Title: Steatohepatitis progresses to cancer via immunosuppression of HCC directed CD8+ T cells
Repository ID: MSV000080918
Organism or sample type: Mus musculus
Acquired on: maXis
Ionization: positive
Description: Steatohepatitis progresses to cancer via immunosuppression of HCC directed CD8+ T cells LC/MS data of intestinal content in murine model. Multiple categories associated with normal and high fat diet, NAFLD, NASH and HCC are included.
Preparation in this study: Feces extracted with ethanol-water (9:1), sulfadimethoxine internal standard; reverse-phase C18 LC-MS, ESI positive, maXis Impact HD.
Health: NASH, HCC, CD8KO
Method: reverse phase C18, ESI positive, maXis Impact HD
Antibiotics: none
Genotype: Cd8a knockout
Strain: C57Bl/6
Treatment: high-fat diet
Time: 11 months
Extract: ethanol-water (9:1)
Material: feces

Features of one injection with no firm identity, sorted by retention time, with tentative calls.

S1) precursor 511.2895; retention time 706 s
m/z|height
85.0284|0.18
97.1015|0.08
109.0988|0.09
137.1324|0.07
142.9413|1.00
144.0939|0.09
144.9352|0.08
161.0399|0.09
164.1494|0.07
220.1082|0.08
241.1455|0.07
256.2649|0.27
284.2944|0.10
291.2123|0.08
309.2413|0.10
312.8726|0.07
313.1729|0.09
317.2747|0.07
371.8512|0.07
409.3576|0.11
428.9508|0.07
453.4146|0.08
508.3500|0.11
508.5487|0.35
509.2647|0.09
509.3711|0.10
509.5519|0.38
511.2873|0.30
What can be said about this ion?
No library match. No formula scored well. Fragments with one fitting formula: 97.1015 C7H13+.

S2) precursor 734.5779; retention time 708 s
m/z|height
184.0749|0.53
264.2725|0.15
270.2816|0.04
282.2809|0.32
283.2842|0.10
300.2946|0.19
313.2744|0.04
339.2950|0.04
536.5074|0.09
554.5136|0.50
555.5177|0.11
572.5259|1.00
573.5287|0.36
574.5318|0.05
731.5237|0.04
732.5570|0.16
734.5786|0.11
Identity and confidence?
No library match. No formula scored well. Neutral losses: C6H10O5 to 572.5259, C6H12O6 to 554.5136.

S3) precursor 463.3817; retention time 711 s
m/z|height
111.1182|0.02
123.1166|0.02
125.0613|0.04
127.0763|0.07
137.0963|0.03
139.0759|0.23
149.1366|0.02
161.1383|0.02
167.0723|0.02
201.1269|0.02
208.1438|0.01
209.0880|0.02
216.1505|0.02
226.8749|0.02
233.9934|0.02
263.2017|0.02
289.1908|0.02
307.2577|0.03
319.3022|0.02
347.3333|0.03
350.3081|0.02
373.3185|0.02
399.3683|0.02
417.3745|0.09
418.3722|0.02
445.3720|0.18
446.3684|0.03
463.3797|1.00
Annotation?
Tentative composition C29H51O4+. Estimated probability 0.60.
Fragment ions: m/z 111.1182 C8H15+ | m/z 123.1166 C9H15+ | m/z 125.0613 C7H9O2+ | m/z 127.0763 C7H11O2+ | m/z 137.0963 C9H13O+ | m/z 139.0759 C8H11O2+ | m/z 167.0723 C9H11O3+ | m/z 201.1269 C14H17O+ | m/z 263.2017 C17H27O2+ | m/z 319.3022 C22H39O+ | m/z 347.3333 C24H43O+ | m/z 399.3683 C28H47O+ | m/z 417.3745 C28H49O2+ | m/z 445.3720 C29H49O3+ | m/z 463.3797 C29H51O4+ precursor

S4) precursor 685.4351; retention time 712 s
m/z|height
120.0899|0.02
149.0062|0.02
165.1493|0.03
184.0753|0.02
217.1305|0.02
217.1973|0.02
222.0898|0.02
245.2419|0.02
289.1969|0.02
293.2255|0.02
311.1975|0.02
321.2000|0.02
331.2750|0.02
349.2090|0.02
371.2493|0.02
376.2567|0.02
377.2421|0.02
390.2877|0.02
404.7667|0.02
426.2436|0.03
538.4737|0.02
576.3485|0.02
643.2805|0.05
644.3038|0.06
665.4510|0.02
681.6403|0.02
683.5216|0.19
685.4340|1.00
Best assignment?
Composition C42H63NaO4P+; not identified further. Another ion of the same compound would help confirm this.

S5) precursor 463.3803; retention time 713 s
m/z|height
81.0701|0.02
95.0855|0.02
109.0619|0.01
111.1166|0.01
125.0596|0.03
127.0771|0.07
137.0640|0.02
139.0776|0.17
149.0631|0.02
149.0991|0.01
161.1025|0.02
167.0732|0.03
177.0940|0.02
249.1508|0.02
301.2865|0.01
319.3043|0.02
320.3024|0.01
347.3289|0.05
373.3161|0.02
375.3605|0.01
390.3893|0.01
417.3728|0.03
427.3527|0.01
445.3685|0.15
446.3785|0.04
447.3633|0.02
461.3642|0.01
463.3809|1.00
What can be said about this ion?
C29H51O4+; most likely C29H50O4 as [M+H]+. No structure assigned. Estimated probability 0.84.
Ranked candidates for C29H50O4 [M+H]+: Alpha-Tocospiro A, CC(=O)C1(O)C(C)=C(C)C(=O)C12CCC(C)(CCCC(C)CCCC(C)CCCC(C)C)O2: 0.15 | CC(=O)C12OC(C)(CCCC(C)CCCC(C)CCCC(C)C)CCC1(O)C(=O)C(C)=C2C: 0.09 | CC1=C(CCC(C)(O)CCCC(C)CCCC(C)CCCC(C)C)C(=O)C2(C)OC2(C)C1=O: 0.05 | CC1=C(C)C(=O)C2(C)OC(C)(CCCC(C)CCCC(C)CCCC(C)C)CCC2(O)C1=O: 0.04 | CC1=C(C)C(=O)C2(CCC(C)(O)CCCC(C)CCCC(C)CCCC(C)C)OC2(C)C1=O: 0.04 | other: 0.63
Fragment ions: m/z 81.0701 C6H9+ | m/z 95.0855 C7H11+ | m/z 111.1166 C8H15+ | m/z 125.0596 C7H9O2+ | m/z 127.0771 C7H11O2+ | m/z 139.0776 C8H11O2+ | m/z 167.0732 C9H11O3+ | m/z 177.0940 C11H13O2+ | m/z 249.1508 C15H21O3+ | m/z 319.3043 C22H39O+ | m/z 373.3161 C25H41O2+ | m/z 375.3605 C26H47O+ | m/z 417.3728 C28H49O2+ | m/z 445.3685 C29H49O3+ | m/z 463.3809 C29H51O4+ precursor

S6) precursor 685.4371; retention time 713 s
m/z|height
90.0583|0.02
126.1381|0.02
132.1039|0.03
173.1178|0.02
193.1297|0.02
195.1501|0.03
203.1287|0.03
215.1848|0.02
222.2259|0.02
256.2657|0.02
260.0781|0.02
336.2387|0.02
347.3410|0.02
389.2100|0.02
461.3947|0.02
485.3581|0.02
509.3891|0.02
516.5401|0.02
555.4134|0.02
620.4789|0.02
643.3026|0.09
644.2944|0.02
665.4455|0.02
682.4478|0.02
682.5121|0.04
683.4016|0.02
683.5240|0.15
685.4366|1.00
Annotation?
Composition C42H63NaO4P+; not identified further. Another ion of the same compound would help confirm this.

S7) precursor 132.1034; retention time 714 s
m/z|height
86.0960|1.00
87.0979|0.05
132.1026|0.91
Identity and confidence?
Tentatively Leucine, CC(C)CC(N)C(=O)O or a related isomer (C6H13NO2, [M+H]+). Class: Carboxylic acids and derivatives. Estimated probability 0.64.
Ranked candidates for C6H13NO2 [M+H]+: Leucine, CC(C)CC(N)C(=O)O: 0.64 | Isoleucine, CCC(C)C(N)C(=O)O: 0.06 | other: 0.30
Fragment ions: m/z 86.0960 C5H12N+ | m/z 132.1026 C6H14NO2+ precursor

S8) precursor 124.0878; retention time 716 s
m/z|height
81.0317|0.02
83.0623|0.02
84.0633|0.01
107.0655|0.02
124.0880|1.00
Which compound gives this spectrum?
Composition C6H10N3+; not identified further. A better scan would help confirm this.
